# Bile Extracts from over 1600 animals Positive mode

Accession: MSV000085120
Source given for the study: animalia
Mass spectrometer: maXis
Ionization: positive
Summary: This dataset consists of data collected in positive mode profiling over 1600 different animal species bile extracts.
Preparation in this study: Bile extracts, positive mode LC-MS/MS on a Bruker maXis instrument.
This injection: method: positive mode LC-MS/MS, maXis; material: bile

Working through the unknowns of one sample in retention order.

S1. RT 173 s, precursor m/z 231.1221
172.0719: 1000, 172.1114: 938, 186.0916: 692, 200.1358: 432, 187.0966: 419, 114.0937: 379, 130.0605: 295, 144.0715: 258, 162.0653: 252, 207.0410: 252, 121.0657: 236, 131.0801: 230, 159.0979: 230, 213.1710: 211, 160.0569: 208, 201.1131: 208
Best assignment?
Losses from the precursor: CH2O to 201.1131. Formula: undetermined. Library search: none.

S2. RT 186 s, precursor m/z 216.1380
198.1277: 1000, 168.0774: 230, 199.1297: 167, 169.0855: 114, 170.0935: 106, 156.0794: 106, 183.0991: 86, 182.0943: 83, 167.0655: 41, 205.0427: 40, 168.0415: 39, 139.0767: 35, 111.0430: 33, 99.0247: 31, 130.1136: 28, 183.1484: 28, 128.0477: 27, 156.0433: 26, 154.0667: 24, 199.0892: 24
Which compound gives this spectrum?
Tentative composition C14H18NO+. Another ion of the same compound would help confirm this. Estimated probability 0.83.
Peak formulas, by exact mass: m/z 156.0794 C11H10N+; m/z 182.0943 C13H12N+; m/z 198.1277 C14H16N+

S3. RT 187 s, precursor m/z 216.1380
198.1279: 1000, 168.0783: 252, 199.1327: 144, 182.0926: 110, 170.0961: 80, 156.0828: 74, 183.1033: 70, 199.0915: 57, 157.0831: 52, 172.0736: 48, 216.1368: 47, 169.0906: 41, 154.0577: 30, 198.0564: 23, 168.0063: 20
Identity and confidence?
Tentative composition C14H18NO+. Another ion of the same compound would help confirm this. Estimated probability 0.87.
Peak formulas, by exact mass: m/z 170.0961 C12H12N+; m/z 198.1279 C14H16N+; m/z 216.1368 precursor

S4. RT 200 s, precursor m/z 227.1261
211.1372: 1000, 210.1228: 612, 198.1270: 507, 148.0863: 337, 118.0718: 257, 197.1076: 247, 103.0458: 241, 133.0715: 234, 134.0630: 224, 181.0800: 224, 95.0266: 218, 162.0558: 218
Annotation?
Tentative composition C12H19O4+. Another ion of the same compound would help confirm this.

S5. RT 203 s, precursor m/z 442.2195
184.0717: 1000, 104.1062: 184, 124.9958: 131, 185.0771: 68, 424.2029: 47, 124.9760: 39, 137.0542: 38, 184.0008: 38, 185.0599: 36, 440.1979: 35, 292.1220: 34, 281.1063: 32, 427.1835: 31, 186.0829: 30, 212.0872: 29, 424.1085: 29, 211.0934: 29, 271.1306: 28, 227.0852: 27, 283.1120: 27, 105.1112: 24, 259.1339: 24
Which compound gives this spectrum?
Tentative composition C18H37NO9P+. Likely class: Glycerophospholipids. Estimated probability 0.69.
Possible structures for C18H36NO9P [M+H]+ (probability): CC(=O)OC(COCCCCCCCC(=O)O)COP(=O)([O-])OCC[N+](C)(C)C: 0.13; other: 0.87
Peak formulas, by exact mass: m/z 104.1062 C5H14NO+; m/z 184.0717 C5H15NO4P+

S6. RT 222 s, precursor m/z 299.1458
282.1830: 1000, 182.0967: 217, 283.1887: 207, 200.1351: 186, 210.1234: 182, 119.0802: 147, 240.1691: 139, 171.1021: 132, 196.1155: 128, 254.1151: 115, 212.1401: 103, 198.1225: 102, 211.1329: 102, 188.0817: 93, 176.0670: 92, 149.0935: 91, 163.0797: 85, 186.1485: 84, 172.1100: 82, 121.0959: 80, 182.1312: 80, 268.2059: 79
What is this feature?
Fragments with one fitting formula: 121.0959 C4H13N2O2+, 119.0802 C4H11N2O2+. Formula: undetermined. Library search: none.

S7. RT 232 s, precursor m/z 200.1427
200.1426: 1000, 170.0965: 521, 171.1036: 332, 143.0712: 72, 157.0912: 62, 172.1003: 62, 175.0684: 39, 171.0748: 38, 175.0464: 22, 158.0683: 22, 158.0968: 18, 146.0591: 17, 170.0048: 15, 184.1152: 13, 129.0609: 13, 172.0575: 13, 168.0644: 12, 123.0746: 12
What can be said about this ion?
Tentative composition C14H18N+. Estimated probability 0.53.
Possible structures for C14H17N [M+H]+ (probability): 6-butan-2-yl-2-methylquinoline, CCC(C)c1ccc2nc(C)ccc2c1: 0.13; 2-butan-2-yl-4-methylquinoline, CCC(C)c1cc(C)c2ccccc2n1: 0.07; other: 0.80
Peak formulas, by exact mass: m/z 170.0965 C12H12N+; m/z 200.1426 precursor

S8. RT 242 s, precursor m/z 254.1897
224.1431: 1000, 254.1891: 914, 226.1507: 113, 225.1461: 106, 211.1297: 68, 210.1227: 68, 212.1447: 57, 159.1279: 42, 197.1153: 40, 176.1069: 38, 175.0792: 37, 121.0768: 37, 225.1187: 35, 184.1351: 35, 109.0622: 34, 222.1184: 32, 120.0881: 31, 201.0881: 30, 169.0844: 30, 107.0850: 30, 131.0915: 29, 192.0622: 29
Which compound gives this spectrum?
Tentative composition C16H25NNa+. Another ion of the same compound would help confirm this.

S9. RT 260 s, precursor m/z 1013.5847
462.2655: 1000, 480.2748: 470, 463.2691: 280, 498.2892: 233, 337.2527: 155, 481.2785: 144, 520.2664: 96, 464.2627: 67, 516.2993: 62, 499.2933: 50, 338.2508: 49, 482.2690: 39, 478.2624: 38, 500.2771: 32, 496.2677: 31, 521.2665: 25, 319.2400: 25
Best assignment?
Tentative composition C52H89N2O13S2+. Another ion of the same compound would help confirm this. Estimated probability 0.51.

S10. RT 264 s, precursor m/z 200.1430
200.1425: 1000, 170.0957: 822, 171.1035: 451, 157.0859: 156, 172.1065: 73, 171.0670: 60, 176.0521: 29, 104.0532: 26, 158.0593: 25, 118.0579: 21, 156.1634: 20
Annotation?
Likely formula C14H17N ([M+H]+, ion C14H18N+). This scan alone may not settle the call. Estimated probability 0.81.
Peak formulas, by exact mass: m/z 170.0957 C12H12N+; m/z 200.1425 precursor

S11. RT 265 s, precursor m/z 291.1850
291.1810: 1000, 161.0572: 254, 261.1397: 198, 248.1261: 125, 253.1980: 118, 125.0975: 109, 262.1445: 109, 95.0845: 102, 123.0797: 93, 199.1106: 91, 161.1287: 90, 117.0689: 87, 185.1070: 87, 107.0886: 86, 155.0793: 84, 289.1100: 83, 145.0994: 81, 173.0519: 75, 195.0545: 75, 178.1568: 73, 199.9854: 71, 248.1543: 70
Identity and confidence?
Formula: undetermined. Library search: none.

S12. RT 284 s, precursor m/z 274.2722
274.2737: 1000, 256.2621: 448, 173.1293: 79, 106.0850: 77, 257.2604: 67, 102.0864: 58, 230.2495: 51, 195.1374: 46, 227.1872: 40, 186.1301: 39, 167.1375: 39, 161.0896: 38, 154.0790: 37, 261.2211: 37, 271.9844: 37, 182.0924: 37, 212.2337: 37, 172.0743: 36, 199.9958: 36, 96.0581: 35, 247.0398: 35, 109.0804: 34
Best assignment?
Likely formula C16H35NO2 ([M+H]+, ion C16H36NO2+). Estimated probability 0.71.
Possible structures (probability): Palmitic acid, CCCCCCCCCCCCCCCC(=O)O as [M+NH4]+: 0.09; Lauryldiethanolamine, CCCCCCCCCCCCN(CCO)CCO as [M+H]+: 0.03; other: 0.88
Peak formulas, by exact mass: m/z 106.0850 C4H12NO2+; m/z 230.2495 C14H32NO+; m/z 256.2621 C16H34NO+; m/z 274.2737 precursor

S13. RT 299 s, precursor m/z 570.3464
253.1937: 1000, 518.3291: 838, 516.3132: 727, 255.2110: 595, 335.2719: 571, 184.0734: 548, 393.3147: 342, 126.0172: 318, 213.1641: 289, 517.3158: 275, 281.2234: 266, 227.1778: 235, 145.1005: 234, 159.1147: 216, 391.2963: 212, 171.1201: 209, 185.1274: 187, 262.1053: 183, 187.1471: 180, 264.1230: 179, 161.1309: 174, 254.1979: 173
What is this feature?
Losses from the precursor: 3 H2O to 516.3132. Formula: undetermined. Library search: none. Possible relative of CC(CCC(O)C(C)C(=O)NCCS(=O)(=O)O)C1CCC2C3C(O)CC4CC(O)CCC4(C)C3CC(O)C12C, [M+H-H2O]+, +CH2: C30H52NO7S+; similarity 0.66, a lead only.

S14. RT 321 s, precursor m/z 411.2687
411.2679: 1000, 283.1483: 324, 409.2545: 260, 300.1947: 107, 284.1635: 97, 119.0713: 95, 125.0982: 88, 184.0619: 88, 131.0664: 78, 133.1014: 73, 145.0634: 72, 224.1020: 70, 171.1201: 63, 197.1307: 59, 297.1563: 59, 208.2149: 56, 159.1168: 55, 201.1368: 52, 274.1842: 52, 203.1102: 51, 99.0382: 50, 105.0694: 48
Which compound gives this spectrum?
Tentative composition C19H41NO6P+. The selected precursor is its M+1 isotope peak.

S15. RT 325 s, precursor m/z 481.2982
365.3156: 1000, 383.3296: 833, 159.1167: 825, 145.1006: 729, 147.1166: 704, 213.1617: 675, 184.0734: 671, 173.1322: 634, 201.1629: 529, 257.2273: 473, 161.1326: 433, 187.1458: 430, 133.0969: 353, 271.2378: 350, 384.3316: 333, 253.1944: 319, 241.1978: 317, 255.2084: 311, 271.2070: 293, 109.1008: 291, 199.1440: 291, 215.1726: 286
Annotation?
Fragments with one fitting formula: 161.1326 C12H17+, 159.1167 C12H15+, 147.1166 C11H15+. Formula: undetermined. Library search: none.

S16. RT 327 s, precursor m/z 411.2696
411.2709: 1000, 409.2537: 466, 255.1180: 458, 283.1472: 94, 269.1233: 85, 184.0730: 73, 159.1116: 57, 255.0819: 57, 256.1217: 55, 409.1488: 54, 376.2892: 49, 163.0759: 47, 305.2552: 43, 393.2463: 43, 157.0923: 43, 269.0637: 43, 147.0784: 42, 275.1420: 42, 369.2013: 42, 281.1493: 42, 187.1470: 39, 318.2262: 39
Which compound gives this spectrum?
Tentative composition C19H41NO6P+. The selected precursor is its M+1 isotope peak.

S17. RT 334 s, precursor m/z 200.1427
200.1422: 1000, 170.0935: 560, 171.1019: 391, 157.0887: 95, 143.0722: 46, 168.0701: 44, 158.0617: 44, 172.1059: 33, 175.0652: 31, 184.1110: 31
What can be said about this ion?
Tentative composition C14H18N+. This scan alone may not settle the call.

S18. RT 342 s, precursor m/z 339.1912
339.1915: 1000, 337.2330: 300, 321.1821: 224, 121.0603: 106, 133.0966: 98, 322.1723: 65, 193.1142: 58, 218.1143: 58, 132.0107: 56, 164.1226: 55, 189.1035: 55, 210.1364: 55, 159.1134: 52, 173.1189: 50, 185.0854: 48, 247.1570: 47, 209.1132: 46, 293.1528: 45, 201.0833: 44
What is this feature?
Tentative composition C20H28NaO3+. This scan alone may not settle the call.

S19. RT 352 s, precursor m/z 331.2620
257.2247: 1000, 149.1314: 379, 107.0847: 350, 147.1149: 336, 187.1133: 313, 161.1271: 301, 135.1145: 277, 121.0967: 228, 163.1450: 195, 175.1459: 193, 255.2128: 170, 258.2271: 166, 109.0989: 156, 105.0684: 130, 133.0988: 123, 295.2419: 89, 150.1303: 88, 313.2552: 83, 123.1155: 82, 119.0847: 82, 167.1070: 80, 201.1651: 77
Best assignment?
Ion formula C22H35O2+; adduct and structure open. This scan alone may not settle the call.

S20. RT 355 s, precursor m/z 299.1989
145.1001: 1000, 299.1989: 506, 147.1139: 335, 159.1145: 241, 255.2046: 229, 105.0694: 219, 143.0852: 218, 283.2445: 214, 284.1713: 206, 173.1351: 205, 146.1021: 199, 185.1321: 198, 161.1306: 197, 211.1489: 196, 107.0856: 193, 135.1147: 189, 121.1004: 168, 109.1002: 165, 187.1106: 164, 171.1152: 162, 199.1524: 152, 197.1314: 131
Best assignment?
Tentative composition C20H27O2+. Estimated probability 0.89.
Peak formulas, by exact mass: m/z 105.0694 C8H9+; m/z 107.0856 C8H11+; m/z 109.1002 C8H13+; m/z 121.1004 C9H13+; m/z 143.0852 C11H11+; m/z 145.1001 C11H13+; m/z 171.1152 C13H15+; m/z 185.1321 C14H17+; m/z 187.1106 C13H15O+; m/z 197.1314 C15H17+; m/z 211.1489 C16H19+; m/z 299.1989 precursor

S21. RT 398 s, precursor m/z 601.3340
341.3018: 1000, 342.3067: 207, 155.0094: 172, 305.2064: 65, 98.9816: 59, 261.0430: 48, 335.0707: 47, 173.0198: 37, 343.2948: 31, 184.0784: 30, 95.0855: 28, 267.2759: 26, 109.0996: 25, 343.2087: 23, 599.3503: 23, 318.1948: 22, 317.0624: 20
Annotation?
Probably LPI 18:0, C27H53O12P, as [M+H]+. Estimated probability 0.75.
Peak formulas, by exact mass: m/z 155.0094 C3H8O5P+; m/z 335.0707 C9H20O11P+; m/z 341.3018 C21H41O3+

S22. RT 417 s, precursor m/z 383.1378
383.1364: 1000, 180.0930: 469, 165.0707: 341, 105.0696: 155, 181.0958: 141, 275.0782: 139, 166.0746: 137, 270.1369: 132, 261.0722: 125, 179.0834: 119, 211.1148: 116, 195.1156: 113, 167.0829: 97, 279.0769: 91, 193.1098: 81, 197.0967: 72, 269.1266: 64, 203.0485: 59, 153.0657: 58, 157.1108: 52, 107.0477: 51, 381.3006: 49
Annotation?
Tentative composition C22H24O4P+. Estimated probability 0.52.
Possible structures for C22H23O4P [M+H]+ (probability): bis(2,4-dimethylphenyl) phenyl phosphate, Cc1ccc(OP(=O)(Oc2ccccc2)Oc2ccc(C)cc2C)c(C)c1: 0.23; bis(2,3-dimethylphenyl) phenyl phosphate, Cc1cccc(OP(=O)(Oc2ccccc2)Oc2cccc(C)c2C)c1C: 0.07; bis(2,5-dimethylphenyl) phenyl phosphate, Cc1ccc(C)c(OP(=O)(Oc2ccccc2)Oc2cc(C)ccc2C)c1: 0.03; bis(3,5-dimethylphenyl) phenyl phosphate, Cc1cc(C)cc(OP(=O)(Oc2ccccc2)Oc2cc(C)cc(C)c2)c1: 0.03; other: 0.64
Peak formulas, by exact mass: m/z 105.0696 C8H9+; m/z 107.0477 C7H7O+; m/z 153.0657 C5H14O3P+; m/z 165.0707 C13H9+; m/z 167.0829 C6H16O3P+; m/z 179.0834 C7H16O3P+; m/z 197.0967 C14H13O+; m/z 279.0769 C14H16O4P+; m/z 383.1364 precursor
